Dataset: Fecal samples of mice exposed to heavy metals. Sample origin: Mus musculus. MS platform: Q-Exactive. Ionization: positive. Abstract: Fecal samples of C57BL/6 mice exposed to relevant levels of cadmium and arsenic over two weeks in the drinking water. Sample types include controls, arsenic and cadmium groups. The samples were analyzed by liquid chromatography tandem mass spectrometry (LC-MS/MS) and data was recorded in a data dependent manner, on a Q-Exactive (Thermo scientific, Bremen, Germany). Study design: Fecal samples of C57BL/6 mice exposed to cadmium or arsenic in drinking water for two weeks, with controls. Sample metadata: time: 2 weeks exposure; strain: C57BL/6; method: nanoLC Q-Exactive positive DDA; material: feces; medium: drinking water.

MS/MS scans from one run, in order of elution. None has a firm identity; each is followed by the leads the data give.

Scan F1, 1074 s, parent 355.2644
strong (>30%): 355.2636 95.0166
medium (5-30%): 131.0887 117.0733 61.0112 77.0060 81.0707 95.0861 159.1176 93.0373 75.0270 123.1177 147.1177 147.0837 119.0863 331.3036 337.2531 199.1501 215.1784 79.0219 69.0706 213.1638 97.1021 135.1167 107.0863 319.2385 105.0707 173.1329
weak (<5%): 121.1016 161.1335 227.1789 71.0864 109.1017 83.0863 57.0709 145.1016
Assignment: Composition C24H35O2+; not identified further. A better scan would help confirm this.

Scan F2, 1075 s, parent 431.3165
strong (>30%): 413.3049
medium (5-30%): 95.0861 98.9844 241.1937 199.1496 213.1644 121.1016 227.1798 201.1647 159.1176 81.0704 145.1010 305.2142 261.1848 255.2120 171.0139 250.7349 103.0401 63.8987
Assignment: Composition C27H43O4+; not identified further.

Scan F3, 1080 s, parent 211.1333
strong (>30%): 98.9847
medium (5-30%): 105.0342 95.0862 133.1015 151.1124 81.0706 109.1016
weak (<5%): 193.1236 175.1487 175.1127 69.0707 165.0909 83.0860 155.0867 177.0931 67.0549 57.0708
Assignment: Likely formula C12H18O3 ([M+H]+, ion C12H19O3+). Some main peaks are unassigned, so the spectrum may be mixed.

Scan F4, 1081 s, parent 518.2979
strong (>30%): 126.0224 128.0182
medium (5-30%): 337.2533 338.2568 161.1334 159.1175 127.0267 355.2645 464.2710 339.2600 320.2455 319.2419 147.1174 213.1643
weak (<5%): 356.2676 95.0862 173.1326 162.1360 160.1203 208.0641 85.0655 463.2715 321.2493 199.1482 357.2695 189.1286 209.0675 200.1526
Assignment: By mass alone: 161.1334 C12H17+, 159.1175 C12H15+, 147.1174 C11H15+.

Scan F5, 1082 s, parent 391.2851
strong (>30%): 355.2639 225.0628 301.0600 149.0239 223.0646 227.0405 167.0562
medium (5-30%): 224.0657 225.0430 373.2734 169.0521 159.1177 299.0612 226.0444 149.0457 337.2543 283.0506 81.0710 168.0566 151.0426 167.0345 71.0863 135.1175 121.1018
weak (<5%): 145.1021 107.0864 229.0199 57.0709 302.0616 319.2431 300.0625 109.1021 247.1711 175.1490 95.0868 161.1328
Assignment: Composition C24H39O4+; not identified further. A better scan would help confirm this. Some main peaks are unassigned, so the spectrum may be mixed.

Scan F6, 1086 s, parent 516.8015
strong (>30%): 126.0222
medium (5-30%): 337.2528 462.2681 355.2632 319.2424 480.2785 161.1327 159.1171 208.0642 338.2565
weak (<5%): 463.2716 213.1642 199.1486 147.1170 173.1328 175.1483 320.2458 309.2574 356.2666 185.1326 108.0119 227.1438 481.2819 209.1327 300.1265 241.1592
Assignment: By mass alone: 161.1327 C12H17+, 159.1171 C12H15+.

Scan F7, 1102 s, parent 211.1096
strong (>30%): 98.9848 [H4O4P+]
medium (5-30%): 105.0342 133.1014 95.0861 [C7H11+] 109.1016 [C8H13+] 151.1115 81.0708 [C6H9+] 175.1488
weak (<5%): 193.1233 67.0552 [C5H7+] 57.0707 119.0857 71.0500 83.0863 153.0904 151.0759 107.0861 135.1173 69.0707 97.1016
Assignment: Tentatively Di-n-butyl phosphate, CCCCOP(=O)(O)OCCCC or a related isomer (C8H19O4P, [M+H]+). Estimated probability 0.52.
Possible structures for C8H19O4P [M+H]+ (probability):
  Di-n-butyl phosphate, CCCCOP(=O)(O)OCCCC (38%)
  something else (62%)

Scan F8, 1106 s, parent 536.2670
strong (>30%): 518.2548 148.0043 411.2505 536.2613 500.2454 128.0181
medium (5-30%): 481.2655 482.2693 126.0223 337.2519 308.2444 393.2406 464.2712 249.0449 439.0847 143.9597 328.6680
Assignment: Tentative formulas, best first: C26H43NNaO7S+ 0.41. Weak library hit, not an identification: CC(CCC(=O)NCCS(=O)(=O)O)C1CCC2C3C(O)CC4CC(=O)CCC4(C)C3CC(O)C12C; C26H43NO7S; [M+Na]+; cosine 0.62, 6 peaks.

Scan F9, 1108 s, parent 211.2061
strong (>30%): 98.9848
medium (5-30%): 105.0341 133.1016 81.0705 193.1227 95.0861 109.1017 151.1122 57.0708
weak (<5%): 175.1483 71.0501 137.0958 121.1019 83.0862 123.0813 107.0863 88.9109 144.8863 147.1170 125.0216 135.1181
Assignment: Tentative composition C14H27O+. This spectrum alone may not be enough to confirm it. Some main peaks are unassigned, so the spectrum may be mixed.

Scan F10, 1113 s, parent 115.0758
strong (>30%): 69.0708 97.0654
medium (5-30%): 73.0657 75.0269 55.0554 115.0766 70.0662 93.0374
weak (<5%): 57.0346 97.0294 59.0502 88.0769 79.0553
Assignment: Neutral losses: H2O to 97.0654, C2H2O to 73.0657, CH2O2 to 69.0708, C2H4O2 to 55.0554. By mass alone: 97.0654 C6H9O+, 73.0657 C4H9O+, 69.0708 C5H9+.

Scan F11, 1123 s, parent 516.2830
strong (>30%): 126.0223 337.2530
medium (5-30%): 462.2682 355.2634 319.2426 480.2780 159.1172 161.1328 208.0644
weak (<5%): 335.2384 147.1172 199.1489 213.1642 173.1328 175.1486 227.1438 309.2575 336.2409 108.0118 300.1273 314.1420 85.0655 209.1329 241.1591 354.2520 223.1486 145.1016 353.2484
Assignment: By mass alone: 161.1328 C12H17+, 159.1172 C12H15+.

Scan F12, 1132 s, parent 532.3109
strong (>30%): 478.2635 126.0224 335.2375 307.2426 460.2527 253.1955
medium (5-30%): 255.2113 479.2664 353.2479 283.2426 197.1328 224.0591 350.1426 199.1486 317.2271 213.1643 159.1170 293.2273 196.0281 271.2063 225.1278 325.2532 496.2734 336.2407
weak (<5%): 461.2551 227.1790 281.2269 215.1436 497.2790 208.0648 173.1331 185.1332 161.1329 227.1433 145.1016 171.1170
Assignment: By mass alone: 159.1170 C12H15+. Tentative formulas, best first: C30H46NO5S+ 0.37.

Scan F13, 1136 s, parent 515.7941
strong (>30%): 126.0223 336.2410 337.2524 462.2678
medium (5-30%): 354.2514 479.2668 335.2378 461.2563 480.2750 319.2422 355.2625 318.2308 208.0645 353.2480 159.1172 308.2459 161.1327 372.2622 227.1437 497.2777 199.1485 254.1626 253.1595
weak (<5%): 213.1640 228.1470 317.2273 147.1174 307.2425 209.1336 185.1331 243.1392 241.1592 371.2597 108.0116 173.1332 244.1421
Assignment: By mass alone: 161.1327 C12H17+, 159.1172 C12H15+.

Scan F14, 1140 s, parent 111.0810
strong (>30%): 69.0708 [C5H9+ (loss of C2H2O)]
medium (5-30%): 111.0811 [C7H11O+ precursor] 55.0552 [C4H7+ (loss of C3H4O)] 93.0707 [C7H9+ (loss of H2O)]
weak (<5%): 67.0553 [C5H7+ (loss of C2H4O)] 83.0502 [C5H7O+ (loss of C2H4)] 52.0469 80.9895 75.9788
Assignment: Composition C7H11O+; not identified further. A better scan would help confirm this. Estimated probability 0.92.

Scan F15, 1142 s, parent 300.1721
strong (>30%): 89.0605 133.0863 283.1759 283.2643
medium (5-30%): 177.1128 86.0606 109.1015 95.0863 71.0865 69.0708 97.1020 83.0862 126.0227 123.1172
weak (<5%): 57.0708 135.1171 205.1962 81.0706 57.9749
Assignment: By mass alone: 123.1172 C9H15+, 109.1015 C8H13+, 97.1020 C7H13+, 95.0863 C7H11+, 89.0605 C4H9O2+, 86.0606 C4H8NO+, 83.0862 C6H11+, 71.0865 C5H11+, 69.0708 C5H9+. Possible markers: 89.0605 (polyethylene glycol unit).
